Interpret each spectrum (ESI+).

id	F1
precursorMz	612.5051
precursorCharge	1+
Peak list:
83.0857(6) "C6H11+"
85.1014(22) "C6H13+"
87.0442(5) "C4H7O2+"
89.0598(100)
97.1013(8) "C7H13+"
111.1169(4) "C8H15+"
117.0911(7) "C6H13O2+"
133.0860(61)
177.1123(20)
221.1389(4)
313.3097(7) "C20H41O2+"
357.3365(4)
371.2283(6) "C16H35O9+"
447.3466(4)
595.4788(12) "C32H67O9+ (NH3 lost)"
612.5056(4) "C32H70NO9+ precursor"
END
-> [M+NH4]+ of C32H66O9; a weak lead is CCCCCCCCCCCCCCCCOCCOCCOCCOCCOCCOCCOCCOCCO or something close to it. Likely class: Organooxygen compounds. Confidence 0.54. tR 6.0 min.
Chance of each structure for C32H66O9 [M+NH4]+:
CCCCCCCCCCCCCCCCOCCOCCOCCOCCOCCOCCOCCOCCO: 0.54
other: 0.46

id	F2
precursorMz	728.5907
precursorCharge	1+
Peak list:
83.0857(5) "C6H11+"
85.1013(18) "C6H13+"
87.0442(8) "C4H7O2+"
89.0598(100)
97.1012(8) "C7H13+"
111.1168(5) "C8H15+"
117.0910(8) "C6H13O2+"
133.0859(56)
177.1122(20)
221.1384(4)
341.3415(5) "C22H45O2+"
447.3471(3)
711.5618(7) "C38H79O11+ (NH3 lost)"
728.5892(5) "C38H82NO11+ precursor"
END
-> [M+NH4]+ of C38H78O11; a weak lead is CCCCCCCCCCCCCCCCCCOCCOCCOCCOCCOCCOCCOCCOCCOCCOCCO or something close to it. Likely class: Organooxygen compounds. Confidence 0.53. tR 6.2 min.
Chance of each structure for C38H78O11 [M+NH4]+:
CCCCCCCCCCCCCCCCCCOCCOCCOCCOCCOCCOCCOCCOCCOCCOCCO: 0.53
other: 0.47

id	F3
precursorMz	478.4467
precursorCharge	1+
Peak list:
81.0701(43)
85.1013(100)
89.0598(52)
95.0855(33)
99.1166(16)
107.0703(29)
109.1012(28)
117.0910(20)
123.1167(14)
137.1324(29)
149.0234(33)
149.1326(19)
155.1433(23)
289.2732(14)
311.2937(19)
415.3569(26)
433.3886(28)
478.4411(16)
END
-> Precursor loses C2H7N to 433.3886. Small ions: 155.1433 C10H19O+, 149.1326 C11H17+, 137.1324 C10H17+, 123.1167 C9H15+, 109.1012 C8H13+, 107.0703 C4H11O3+, 99.1166 C7H15+, 95.0855 C7H11+, 89.0598 C4H9O2+, 85.1013 C6H13+, 81.0701 C6H9+. No confident formula. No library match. tR 6.1 min.

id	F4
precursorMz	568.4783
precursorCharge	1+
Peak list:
83.0857(4) "C6H11+"
85.1013(100) "C6H13+"
99.1169(11) "C7H15+"
101.0962(5) "C6H13O+"
103.0754(7) "C5H11O2+"
115.0754(4) "C6H11O2+"
117.0910(32) "C6H13O2+"
141.1638(7) "C10H21+"
161.1175(3)
175.1331(4)
199.2057(19) "C13H27O+"
257.2474(35) "C16H33O2+"
315.2888(3)
447.3472(4)
551.4520(3)
END
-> [M+NH4]+ of C30H62O8; a weak lead is CCCCCCCCCCCCOCC(C)OCC(C)OCC(C)OCC(C)OCCOCCOCCO or something close to it. Likely class: Organooxygen compounds. Confidence 0.51. tR 5.9 min.

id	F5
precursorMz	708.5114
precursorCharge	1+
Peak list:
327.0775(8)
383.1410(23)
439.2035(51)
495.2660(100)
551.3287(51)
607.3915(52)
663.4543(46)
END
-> Precursor loses C2H7N to 663.4543. Ranked ion formulas (unconfirmed): C44H71NO4P+ (score 0.10, explains 97%). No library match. tR 5.9 min.

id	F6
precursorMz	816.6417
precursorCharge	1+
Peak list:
81.0700(7) "C6H9+"
83.0857(7) "C6H11+"
85.1014(100) "C6H13+"
87.0442(17) "C4H7O2+"
89.0598(41) "C4H9O2+"
97.1012(10) "C7H13+"
99.1169(9) "C7H15+"
115.0754(9) "C6H11O2+"
117.0910(38) "C6H13O2+"
133.0861(19) "C6H13O3+"
141.1639(7) "C10H21+"
175.1331(8) "C9H19O3+"
177.1124(7) "C8H17O4+"
199.2063(15) "C13H27O+"
257.2473(34) "C16H33O2+"
263.2361(7) "C18H31O+"
447.3481(12) "C28H47O4+"
816.6330(8) "C42H90NO13+ precursor"
END
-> Best ion formula, uncertain: C42H90NO13+. Confidence 0.58. tR 6.0 min.
Chance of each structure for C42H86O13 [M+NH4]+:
CCCCCCCCCCOCC(C)OCC(C)OCC(C)OCC(C)OCC(C)OCC(C)OCC(C)OCC(C)OCCOCCOCCOCCO (in silico): 0.15
other: 0.85

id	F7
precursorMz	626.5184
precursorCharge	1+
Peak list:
81.0701(10) "C6H9+"
83.0860(13) "C6H11+"
85.1014(100) "C6H13+"
87.0441(9) "C4H7O2+"
89.0598(90)
97.1013(17) "C7H13+"
99.1169(16) "C7H15+"
111.1170(11) "C8H15+"
113.1323(9) "C8H17+"
117.0911(24) "C6H13O2+"
133.0860(65)
177.1123(17)
239.1489(17) "C10H23O6+"
255.2688(19) "C17H35O+"
284.2667(9)
313.3103(16) "C20H41O2+"
447.3464(10)
626.5193(13) "C33H72NO9+ precursor"
END
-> C33H72NO9+; most likely C33H68O9 as [M+NH4]+. No structure assigned. A better scan would help confirm this. Confidence 0.79. tR 6.1 min.

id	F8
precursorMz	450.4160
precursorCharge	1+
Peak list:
83.0858(3)
85.1013(29) "C6H13+"
87.0442(100) "C4H7O2+"
89.0598(40)
99.1169(3)
101.0598(24) "C5H9O2+"
103.0391(14) "C4H7O3+"
103.0754(4)
111.1166(3)
117.0544(6) "C5H9O3+"
117.0907(10) "C6H13O2+"
133.0860(15)
149.0235(3)
151.0967(12) "C6H15O4+"
163.0965(9) "C7H15O4+"
195.1228(21) "C8H19O5+"
405.3578(28) "C23H49O5+ (C2H7N lost)"
447.3466(3)
END
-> C25H56NO5+; most likely C25H52O5 as [M+NH4]+. No structure assigned. Likely class: Organooxygen compounds. A better scan would help confirm this. Confidence 0.89. tR 5.9 min.
Chance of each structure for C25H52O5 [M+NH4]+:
CCCCCCCCCCCCCOCC(C)OCC(C)OCC(C)OCC(C)O (in silico): 0.14
other: 0.86

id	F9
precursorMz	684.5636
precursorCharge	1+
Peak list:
83.0857(6) "C6H11+"
85.1013(100) "C6H13+"
89.0599(4)
97.1013(4)
99.1169(10) "C7H15+"
101.0961(8) "C6H13O+"
103.0755(5) "C5H11O2+"
115.0754(4) "C6H11O2+"
117.0910(31) "C6H13O2+"
141.1638(8) "C10H21+"
175.1330(5) "C9H19O3+"
199.2057(19) "C13H27O+"
257.2474(37) "C16H33O2+"
315.2883(4) "C19H39O3+"
447.3469(8)
END
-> C36H78NO10+; most likely C36H74O10 as [M+NH4]+. No structure assigned. Likely class: Organooxygen compounds. Confidence 0.78. tR 6.0 min.
Chance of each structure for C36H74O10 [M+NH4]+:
CCCCCCCCCCOCC(C)OCC(C)OCC(C)OCC(C)OCC(C)OCC(C)OCC(C)OCCOCCOC (in silico): 0.07
CCCCCCCCCCCCOCC(C)OCC(C)OCC(C)OCC(C)OCC(C)OCC(C)OCCOCCOCCO: 0.05
other: 0.88

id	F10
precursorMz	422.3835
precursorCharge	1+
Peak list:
83.0857(3)
85.1013(24) "C6H13+"
89.0598(100)
97.1013(4)
99.1169(3)
107.0704(8) "C4H11O3+"
133.0860(48)
151.0965(7) "C6H15O4+"
177.1122(12)
195.1228(51) "C8H19O5+"
405.3578(38) "C23H49O5+ (NH3 lost)"
END
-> [M+NH4]+ of C23H48O5; a weak lead is 2-[2-[2-(2-pentadecoxyethoxy)ethoxy]ethoxy]ethanol, CCCCCCCCCCCCCCCOCCOCCOCCOCCO or something close to it. Likely class: Organooxygen compounds. Confidence 0.52. tR 5.9 min.
Chance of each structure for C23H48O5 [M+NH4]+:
2-[2-[2-(2-pentadecoxyethoxy)ethoxy]ethoxy]ethanol, CCCCCCCCCCCCCCCOCCOCCOCCOCCO: 0.52
other: 0.48

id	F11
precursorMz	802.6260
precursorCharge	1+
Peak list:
83.0857(5) "C6H11+"
85.1013(100) "C6H13+"
87.0442(9) "C4H7O2+"
89.0598(44) "C4H9O2+"
97.1012(4) "C7H13+"
99.1169(11) "C7H15+"
101.0962(7) "C6H13O+"
117.0910(25) "C6H13O2+"
133.0859(25) "C6H13O3+"
141.1640(5) "C10H21+"
177.1123(8) "C8H17O4+"
183.2108(3)
199.2056(15) "C13H27O+"
239.1486(4) "C10H23O6+"
257.2474(26) "C16H33O2+"
315.2890(4) "C19H39O3+"
447.3470(8)
802.6277(6) "C41H88NO13+ precursor"
END
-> C41H88NO13+; most likely C41H84O13 as [M+NH4]+. No structure assigned. Confidence 0.88. tR 5.9 min.
Chance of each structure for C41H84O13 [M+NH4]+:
CCCCCCCCCCOCC(C)OCC(C)OCC(C)OCC(C)OCC(C)OCC(C)OCC(C)OCCOCCOCCOCCOCCO (in silico): 0.19
other: 0.81

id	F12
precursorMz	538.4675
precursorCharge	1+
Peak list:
83.0857(5) "C6H11+"
85.1013(40) "C6H13+"
87.0442(6) "C4H7O2+"
89.0598(100)
97.1012(7) "C7H13+"
99.1168(6) "C7H15+"
111.1169(5) "C8H15+"
113.1324(5) "C8H17+"
117.0910(7) "C6H13O2+"
133.0859(24)
145.1224(8) "C8H17O2+"
177.1122(15)
183.2108(7) "C13H27+"
195.1227(25) "C8H19O5+"
271.2630(12) "C17H35O2+"
377.3263(21) "C21H45O5+ (C8H19NO2 lost)"
447.3472(5)
449.3847(7) "C25H53O6+ (C4H11NO lost)"
END
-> C29H64NO7+; most likely C29H60O7 as [M+NH4]+. No structure assigned. Likely class: Organooxygen compounds. Confidence 0.78. tR 6.0 min.
Chance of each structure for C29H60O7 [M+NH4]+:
CCCCCCCCCCCCCCOCC(C)OCC(C)OCC(C)OCCOCCOCCO: 0.30
CCCCCCCCCCCCCCCOCC(C)OCC(C)OCCOCCOCCOCCO: 0.04
other: 0.66

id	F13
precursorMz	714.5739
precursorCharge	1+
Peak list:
83.0858(7) "C6H11+"
85.1014(100) "C6H13+"
87.0442(10) "C4H7O2+"
89.0598(56)
97.1012(5) "C7H13+"
99.1170(10) "C7H15+"
101.0962(5) "C6H13O+"
111.1169(4)
117.0910(29) "C6H13O2+"
133.0860(32)
141.1638(7) "C10H21+"
177.1123(8)
191.1278(4)
199.2056(15) "C13H27O+"
257.2475(29) "C16H33O2+"
315.2891(4)
447.3474(9)
714.5748(9) "C37H80NO11+ precursor"
END
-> C37H80NO11+; most likely C37H76O11 as [M+NH4]+. No structure assigned. Likely class: Organooxygen compounds. A better scan would help confirm this. Confidence 0.84. tR 5.9 min.

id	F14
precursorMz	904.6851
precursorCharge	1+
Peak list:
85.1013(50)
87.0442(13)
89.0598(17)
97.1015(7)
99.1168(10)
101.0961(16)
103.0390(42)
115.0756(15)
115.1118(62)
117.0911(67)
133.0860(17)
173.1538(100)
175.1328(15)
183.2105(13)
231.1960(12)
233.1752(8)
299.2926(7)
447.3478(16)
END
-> Best ion formula, uncertain: C46H96NO15+. The selected precursor is its M+2 isotope peak. Confidence 0.54. tR 5.9 min.

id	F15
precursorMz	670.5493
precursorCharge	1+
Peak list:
83.0859(11) "C6H11+"
85.1013(100) "C6H13+"
87.0443(11) "C4H7O2+"
89.0598(73)
97.1012(12) "C7H13+"
99.1170(13) "C7H15+"
113.1326(11) "C8H17+"
115.0867(12)
117.0912(28) "C6H13O2+"
133.0860(54)
177.1122(21)
255.2684(23) "C17H35O+"
283.1747(20) "C12H27O7+"
284.2659(11)
313.3094(26) "C20H41O2+"
341.2167(11) "C15H33O8+"
447.3447(10)
670.5509(14) "C35H76NO10+ precursor"
END
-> C35H76NO10+; most likely C35H72O10 as [M+NH4]+. No structure assigned. Likely class: Organooxygen compounds. Confidence 0.82. tR 6.0 min.
Chance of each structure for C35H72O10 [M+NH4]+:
CCCCCCCCCCCCCCOCC(C)OCC(C)OCC(C)OCCOCCOCCOCCOCCOCCO: 0.43
CCCCCCCCCCCCCOCC(C)OCC(C)OCC(C)OCC(C)OCCOCCOCCOCCOCCO: 0.05
other: 0.52

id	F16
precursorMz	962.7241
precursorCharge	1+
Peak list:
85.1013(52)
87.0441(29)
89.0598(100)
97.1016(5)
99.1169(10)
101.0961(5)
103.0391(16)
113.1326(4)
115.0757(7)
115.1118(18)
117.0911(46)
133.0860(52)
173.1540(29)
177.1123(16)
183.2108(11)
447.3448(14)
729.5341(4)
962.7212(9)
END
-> Small ions: 173.1540 C10H21O2+, 133.0860 C6H13O3+, 117.0911 C6H13O2+, 115.0757 C6H11O2+, 103.0391 C4H7O3+, 99.1169 C7H15+, 97.1016 C7H13+, 89.0598 C4H9O2+, 87.0441 C4H7O2+, 85.1013 C6H13+. No confident formula. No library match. tR 6.0 min.

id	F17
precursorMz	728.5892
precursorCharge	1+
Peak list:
83.0857(4) "C6H11+"
85.1013(100) "C6H13+"
87.0442(4)
89.0598(13)
99.1169(9) "C7H15+"
101.0961(6) "C6H13O+"
115.0754(4)
117.0910(27) "C6H13O2+"
141.1638(7) "C10H21+"
147.1015(4) "C7H15O3+"
175.1331(4)
199.2057(19) "C13H27O+"
257.2474(37) "C16H33O2+"
315.2895(4)
447.3466(7)
728.5977(4)
END
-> Best ion formula, uncertain: C38H82NO11+. A better scan would help confirm this. Confidence 0.68. tR 6.0 min.
Chance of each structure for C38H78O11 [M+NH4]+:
CCCCCCCCCCCCCOCC(C)OCC(C)OCC(C)OCC(C)OCC(C)OCCOCCOCCOCCOCCO: 0.08
CCCCCCCCCCCCCCOCC(C)OCC(C)OCC(C)OCC(C)OCCOCCOCCOCCOCCOCCO: 0.04
CCCCCCCCCCCCCCCCCCOCCOCCOCCOCCOCCOCCOCCOCCOCCOCCO: 0.03
other: 0.85

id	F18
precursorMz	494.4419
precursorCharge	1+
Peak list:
83.0858(9) "C6H11+"
85.1014(100) "C6H13+"
89.0598(53)
97.1014(9) "C7H13+"
99.1168(12) "C7H15+"
103.0753(5) "C5H11O2+"
111.1169(7) "C8H15+"
113.1326(9) "C8H17+"
117.0910(22) "C6H13O2+"
127.1480(7) "C9H19+"
133.0860(26)
141.1634(4) "C10H21+"
149.0235(8)
151.0963(7) "C6H15O4+"
183.2105(8) "C13H27+"
239.1489(12) "C10H23O6+"
447.3478(10)
477.4156(13) "C27H57O6+ (NH3 lost)"
END
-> [M+NH4]+ of C27H56O6; a weak lead is CCCCCCCCCCCCCCCCCOCCOCCOCCOCCOCCO or something close to it. Likely class: Organooxygen compounds. Confidence 0.51. tR 6.1 min.
Chance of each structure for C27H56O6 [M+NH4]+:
CCCCCCCCCCCCCCCCCOCCOCCOCCOCCOCCO: 0.12
CCCCCCCCCCCCCOCCOCCOCCOCCOCCOCCCC: 0.08
other: 0.80

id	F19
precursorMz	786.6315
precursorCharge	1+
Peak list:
83.0857(6) "C6H11+"
85.1013(39) "C6H13+"
87.0442(17) "C4H7O2+"
89.0598(100)
97.1012(8) "C7H13+"
99.1167(6) "C7H15+"
103.0389(7) "C4H7O3+"
117.0910(21) "C6H13O2+"
133.0859(44)
161.1176(7) "C8H17O3+"
177.1120(18)
183.2106(7) "C13H27+"
221.1386(5)
271.2628(7) "C17H35O2+"
315.2904(7) "C19H39O3+"
371.2294(5) "C16H35O9+"
447.3465(6)
553.4294(9) "C29H61O9+"
END
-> [M+NH4]+ of C41H84O12; a weak lead is CCCCCCCCCCCCCCOCC(C)OCC(C)OCC(C)OCC(C)OCC(C)OCCOCCOCCOCCOCCOCCO or something close to it. Likely class: Organooxygen compounds. Confidence 0.51. tR 6.1 min.
Chance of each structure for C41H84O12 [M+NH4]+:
CCCCCCCCCCCCCCOCC(C)OCC(C)OCC(C)OCC(C)OCC(C)OCCOCCOCCOCCOCCOCCO: 0.12
other: 0.88

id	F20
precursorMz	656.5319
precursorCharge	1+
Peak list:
81.0701(9) "C6H9+"
83.0857(12) "C6H11+"
85.1013(37) "C6H13+"
87.0442(8) "C4H7O2+"
89.0598(100)
95.0858(10) "C7H11+"
97.1014(10) "C7H13+"
109.1014(7) "C8H13+"
111.1170(9) "C8H15+"
117.0910(13) "C6H13O2+"
133.0860(64)
177.1123(21)
221.1389(5)
312.2965(8)
313.3069(11)
447.3451(8)
639.5060(10) "C34H71O10+ (NH3 lost)"
656.5335(10) "C34H74NO10+ precursor"
END
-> [M+NH4]+ of C34H70O10; a weak lead is CCCCCCCCCCCCCCCCOCCOCCOCCOCCOCCOCCOCCOCCOCCO or something close to it. Likely class: Organooxygen compounds. Confidence 0.65. tR 6.0 min.
Chance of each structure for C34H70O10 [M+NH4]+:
CCCCCCCCCCCCCCCCOCCOCCOCCOCCOCCOCCOCCOCCOCCO: 0.65
other: 0.35

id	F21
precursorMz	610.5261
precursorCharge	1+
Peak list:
83.0857(6) "C6H11+"
85.1013(37) "C6H13+"
87.0442(8) "C4H7O2+"
89.0598(100)
97.1012(6) "C7H13+"
99.1169(6) "C7H15+"
111.1168(5) "C8H15+"
113.1325(5) "C8H17+"
117.0910(8) "C6H13O2+"
133.0860(28)
145.1223(9) "C8H17O2+"
177.1122(15)
183.2107(6) "C13H27+"
195.1227(21) "C8H19O5+"
239.1490(7) "C10H23O6+"
271.2628(11) "C17H35O2+"
377.3262(20) "C21H45O5+"
449.3839(10) "C25H53O6+ (C8H19NO2 lost)"
END
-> [M+NH4]+ of C33H68O8; a weak lead is CCCCCCCCCCCCOCCOCCOCCOCCOCCOCCOCCOCCCCCCC or something close to it. Confidence 0.52. tR 6.2 min.

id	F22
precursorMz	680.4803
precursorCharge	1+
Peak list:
327.0777(11) "C18H16O4P+"
383.1409(29) "C22H24O4P+"
439.2033(57) "C26H32O4P+"
495.2658(100) "C30H40O4P+ (C12H27N lost)"
551.3285(52) "C34H48O4P+ (C8H19N lost)"
607.3912(58) "C38H56O4P+ (C4H11N lost)"
663.4539(41) "C42H64O4P+ (NH3 lost)"
END
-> [M+NH4]+ of C42H63O4P, probably Tris(2,4-di-tert-butylphenyl)phosphate, CC(C)(C)c1ccc(OP(=O)(Oc2ccc(C(C)(C)C)cc2C(C)(C)C)Oc2ccc(C(C)(C)C)cc2C(C)(C)C)c(C(C)(C)C)c1. Likely class: Organic phosphoric acids and derivatives. Confidence 0.84. tR 5.9 min.
Chance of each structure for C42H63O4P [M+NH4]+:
Tris(2,4-di-tert-butylphenyl)phosphate, CC(C)(C)c1ccc(OP(=O)(Oc2ccc(C(C)(C)C)cc2C(C)(C)C)Oc2ccc(C(C)(C)C)cc2C(C)(C)C)c(C(C)(C)C)c1: 0.84
other: 0.16

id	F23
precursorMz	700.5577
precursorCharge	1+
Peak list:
83.0857(5) "C6H11+"
85.1013(21) "C6H13+"
87.0442(9) "C4H7O2+"
89.0598(100) "C4H9O2+"
97.1013(8) "C7H13+"
111.1169(5) "C8H15+"
117.0911(10) "C6H13O2+"
131.0704(3)
133.0860(56) "C6H13O3+"
177.1122(20) "C8H17O4+"
221.1387(4)
313.3096(6) "C20H41O2+"
357.3371(4) "C22H45O3+"
447.3475(4)
683.5306(6) "C36H75O11+ (NH3 lost)"
700.5596(5) "C36H78NO11+ precursor"
END
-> [M+NH4]+ of C36H74O11; a weak lead is CCCCCCCCCCCCCCCCOCCOCCOCCOCCOCCOCCOCCOCCOCCOCCO or something close to it. Likely class: Organooxygen compounds. Confidence 0.51. tR 5.9 min.
Chance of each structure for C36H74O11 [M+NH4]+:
CCCCCCCCCCCCCCCCOCCOCCOCCOCCOCCOCCOCCOCCOCCOCCO: 0.51
other: 0.49

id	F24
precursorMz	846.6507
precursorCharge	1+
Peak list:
83.0856(5) "C6H11+"
85.1013(100) "C6H13+"
87.0442(13) "C4H7O2+"
89.0598(58) "C4H9O2+"
97.1011(6) "C7H13+"
99.1170(11) "C7H15+"
101.0963(4) "C6H13O+"
111.1169(3)
117.0911(32) "C6H13O2+"
133.0860(36) "C6H13O3+"
141.1637(7) "C10H21+"
177.1120(12) "C8H17O4+"
199.2057(15) "C13H27O+"
257.2474(30) "C16H33O2+"
283.1747(6) "C12H27O7+"
315.2884(4)
447.3469(8) "C28H47O4+"
846.6542(10) "C43H92NO14+ precursor"
END
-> C43H92NO14+; most likely C43H88O14 as [M+NH4]+. No structure assigned. Likely class: Organooxygen compounds. Confidence 0.88. tR 5.9 min.

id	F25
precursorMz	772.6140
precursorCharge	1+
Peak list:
83.0858(5) "C6H11+"
85.1013(100) "C6H13+"
87.0442(5) "C4H7O2+"
89.0598(14) "C4H9O2+"
99.1169(9) "C7H15+"
101.0961(6) "C6H13O+"
103.0756(4)
117.0910(25) "C6H13O2+"
133.0859(12) "C6H13O3+"
141.1638(7) "C10H21+"
175.1327(4)
199.2056(19) "C13H27O+"
257.2474(37) "C16H33O2+"
315.2891(3)
447.3471(8)
772.6205(5) "C40H86NO12+ precursor"
END
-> Best ion formula, uncertain: C40H86NO12+. Confidence 0.58. tR 6.0 min.
Chance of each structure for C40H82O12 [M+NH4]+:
CCCCCCCCCCOCC(C)OCC(C)OCC(C)OCC(C)OCC(C)OCC(C)OCC(C)OCC(C)OCCOCCOCCO (in silico): 0.19
other: 0.81

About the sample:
Sample origin: Amycolatopsis
Instrument: Q-Exactive
Study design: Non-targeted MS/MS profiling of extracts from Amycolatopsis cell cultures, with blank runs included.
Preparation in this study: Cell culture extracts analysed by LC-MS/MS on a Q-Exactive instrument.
Material: cell culture extract
Method: Q-Exactive LC-MS/MS
Study: Amycolatopsis Extracts
Accession: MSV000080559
